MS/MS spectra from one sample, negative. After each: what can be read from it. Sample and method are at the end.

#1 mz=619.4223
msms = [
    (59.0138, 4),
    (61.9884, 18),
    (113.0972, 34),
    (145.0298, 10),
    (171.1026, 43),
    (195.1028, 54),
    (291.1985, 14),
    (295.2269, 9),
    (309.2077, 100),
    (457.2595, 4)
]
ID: Possibly a dimer of the ion at 309.2077. By mass alone: 171.1026 C9H15O3-, 113.0972 C7H13O-. No formula scored well. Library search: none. Energy setting: 27.5.

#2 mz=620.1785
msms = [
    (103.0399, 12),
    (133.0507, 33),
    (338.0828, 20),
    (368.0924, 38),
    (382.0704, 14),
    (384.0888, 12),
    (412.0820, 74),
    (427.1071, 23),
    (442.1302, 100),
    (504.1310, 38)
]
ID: By mass alone: 103.0399 C4H7O3-. Ranked ion formulas (unconfirmed): C32H30NO12- (score 0.31, explains 97%). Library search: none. Energy setting: 27.5.

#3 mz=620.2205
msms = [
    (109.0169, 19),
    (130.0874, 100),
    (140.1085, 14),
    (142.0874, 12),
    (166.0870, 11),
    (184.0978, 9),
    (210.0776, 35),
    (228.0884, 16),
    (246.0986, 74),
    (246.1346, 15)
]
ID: Ranked ion formulas (unconfirmed): C26H38NO16- (score 0.81, explains 98%). If C26H38NO16-: fragments: 246.1346 C11H20NO5-, 246.0986 C10H16NO6-, 228.0884 C10H14NO5-, 210.0776 C10H12NO4-, 184.0978 C9H14NO3-, 166.0870 C9H12NO2-, 142.0874 C7H12NO2-, 140.1085 C8H14NO-, 130.0874 C6H12NO2-. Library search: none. Energy setting: 27.5.

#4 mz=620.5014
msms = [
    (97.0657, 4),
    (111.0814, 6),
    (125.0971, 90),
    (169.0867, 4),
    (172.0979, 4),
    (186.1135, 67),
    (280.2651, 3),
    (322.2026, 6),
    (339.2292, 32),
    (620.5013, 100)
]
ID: By mass alone: 125.0971 C8H13O-, 111.0814 C7H11O-. Ranked ion formulas (unconfirmed): C36H66N3O5- (score 0.27, explains 100%). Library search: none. Energy setting: 27.5.

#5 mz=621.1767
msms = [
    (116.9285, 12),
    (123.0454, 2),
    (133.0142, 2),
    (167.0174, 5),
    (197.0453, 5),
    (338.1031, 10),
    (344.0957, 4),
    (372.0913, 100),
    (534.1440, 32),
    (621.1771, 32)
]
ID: Ranked ion formulas (unconfirmed): C28H33N2O12S- (score 0.21, explains 90%). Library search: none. Energy setting: 27.5.

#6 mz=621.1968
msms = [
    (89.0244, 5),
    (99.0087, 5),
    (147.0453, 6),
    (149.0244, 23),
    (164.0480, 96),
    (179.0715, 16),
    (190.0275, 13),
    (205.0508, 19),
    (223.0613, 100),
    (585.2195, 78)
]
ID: Precursor loses HCl to 585.2195. By mass alone: 89.0244 C3H5O3-. No formula scored well. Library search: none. Energy setting: 27.5.

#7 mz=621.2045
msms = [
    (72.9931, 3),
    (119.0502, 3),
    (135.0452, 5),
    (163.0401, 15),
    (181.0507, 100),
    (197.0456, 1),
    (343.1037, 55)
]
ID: Best ion formula, uncertain: C26H37O17-. (p = 0.70). Energy setting: 27.5.
Peak assignments: 135.0452 C8H7O2-; 163.0401 C9H7O3-; 181.0507 C9H9O4-; 343.1037 C15H19O9-

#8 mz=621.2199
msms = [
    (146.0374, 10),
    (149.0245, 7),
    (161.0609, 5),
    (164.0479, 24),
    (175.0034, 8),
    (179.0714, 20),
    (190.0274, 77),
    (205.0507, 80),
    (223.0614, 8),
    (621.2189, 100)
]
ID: C30H37O14-; most likely C30H38O14 as [M-H]-. No structure assigned. (p = 0.81). Energy setting: 27.5.
Peak assignments: 146.0374 C9H6O2-•; 149.0245 C8H5O3-; 161.0609 C10H9O2-; 164.0479 C9H8O3-•; 179.0714 C10H11O3-; 190.0274 C10H6O4-•; 205.0507 C11H9O4-; 223.0614 C11H11O5-; 621.2189 C30H37O14- precursor
Ranked candidates for C30H38O14 [M-H]-: 0.15 COc1cc(C=CC(=O)OCC2(O)COC(OCC3OC(OCCc4ccccc4)C(O)C(O)C3O)C2O)cc(OC)c1O (in silico); 0.85 not listed

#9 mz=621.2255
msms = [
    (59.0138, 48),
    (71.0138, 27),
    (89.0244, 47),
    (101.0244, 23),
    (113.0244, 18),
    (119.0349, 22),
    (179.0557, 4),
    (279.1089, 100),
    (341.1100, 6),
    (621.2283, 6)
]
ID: By mass alone: 113.0244 C5H5O3-, 101.0244 C4H5O3-, 89.0244 C3H5O3-, 71.0138 C3H3O2-, 59.0138 C2H3O2-. No formula scored well. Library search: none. Energy setting: 27.5.

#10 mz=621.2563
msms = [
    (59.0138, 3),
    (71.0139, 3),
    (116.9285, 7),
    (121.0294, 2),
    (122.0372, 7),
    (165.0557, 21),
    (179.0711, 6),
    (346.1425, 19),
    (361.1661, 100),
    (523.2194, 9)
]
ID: Best ion formula, uncertain: C31H41O13-. (p = 0.86). Energy setting: 27.5.
Peak assignments: 165.0557 C9H9O3-; 179.0711 C10H11O3-; 346.1425 C19H22O6-•; 361.1661 C20H25O6-; 523.2194 C26H35O11- (loss of C5H6O2)

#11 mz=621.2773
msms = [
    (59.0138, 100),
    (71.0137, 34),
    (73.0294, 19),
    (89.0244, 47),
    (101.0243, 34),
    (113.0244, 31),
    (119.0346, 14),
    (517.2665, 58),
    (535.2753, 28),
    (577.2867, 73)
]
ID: C28H45O15-; most likely C28H46O15 as [M-H]-. No structure assigned. (p = 0.74). Energy setting: 27.5.
Peak assignments: 59.0138 C2H3O2-; 71.0137 C3H3O2-; 73.0294 C3H5O2-; 89.0244 C3H5O3-; 101.0243 C4H5O3-; 113.0244 C5H5O3-; 119.0346 C4H7O4-; 517.2665 C25H41O11- (loss of C3H4O4); 535.2753 C25H43O12- (loss of C3H2O3); 577.2867 C27H45O13- (loss of CO2)

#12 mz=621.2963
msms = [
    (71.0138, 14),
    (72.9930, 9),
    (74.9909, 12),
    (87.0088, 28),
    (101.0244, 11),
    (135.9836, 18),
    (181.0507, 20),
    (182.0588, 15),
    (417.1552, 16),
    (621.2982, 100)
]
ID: By mass alone: 101.0244 C4H5O3-, 87.0088 C3H3O3-, 72.9930 C2HO3-, 71.0138 C3H3O2-. No formula scored well. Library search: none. Energy setting: 27.5.

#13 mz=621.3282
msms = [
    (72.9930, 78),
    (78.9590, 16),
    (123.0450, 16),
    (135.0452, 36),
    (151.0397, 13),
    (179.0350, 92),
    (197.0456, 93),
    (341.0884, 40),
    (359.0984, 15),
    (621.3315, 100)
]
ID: C33H49O11-; most likely C33H50O11 as [M-H]-. No structure assigned. (p = 0.76). Energy setting: 27.5.
Peak assignments: 72.9930 C2HO3-; 123.0450 C7H7O2-; 135.0452 C8H7O2-; 151.0397 C8H7O3-; 179.0350 C9H7O4-; 197.0456 C9H9O5-; 341.0884 C15H17O9-; 359.0984 C15H19O10-; 621.3315 C33H49O11- precursor

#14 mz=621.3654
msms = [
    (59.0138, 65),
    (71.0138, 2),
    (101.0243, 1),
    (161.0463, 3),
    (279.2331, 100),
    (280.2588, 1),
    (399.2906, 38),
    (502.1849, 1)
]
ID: Best ion formula, uncertain: C34H53O10-. (p = 0.84). Energy setting: 27.5.
Peak assignments: 59.0138 C2H3O2-; 279.2331 C18H31O2-; 399.2906 C26H39O3-

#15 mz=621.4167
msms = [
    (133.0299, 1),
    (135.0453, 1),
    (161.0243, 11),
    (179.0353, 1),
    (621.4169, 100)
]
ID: [M-H]- of C39H58O6; a weak lead is CC(C)(O)C1CCC2(CO)CCC3(C)C(CCC4C5(C)CCC(OC(=O)C=Cc6ccc(O)c(O)c6)C(C)(C)C5CCC43C)C12 or something close to it. Likely class: Prenol lipids. (p = 0.52). Energy setting: 27.5.
Peak assignments: 133.0299 C8H5O2-; 135.0453 C8H7O2-; 161.0243 C9H5O3-; 179.0353 C9H7O4-; 621.4169 C39H57O6- precursor

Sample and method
Source given for the study: Coptis chinensis
Instrument: Q Exactive
Dataset: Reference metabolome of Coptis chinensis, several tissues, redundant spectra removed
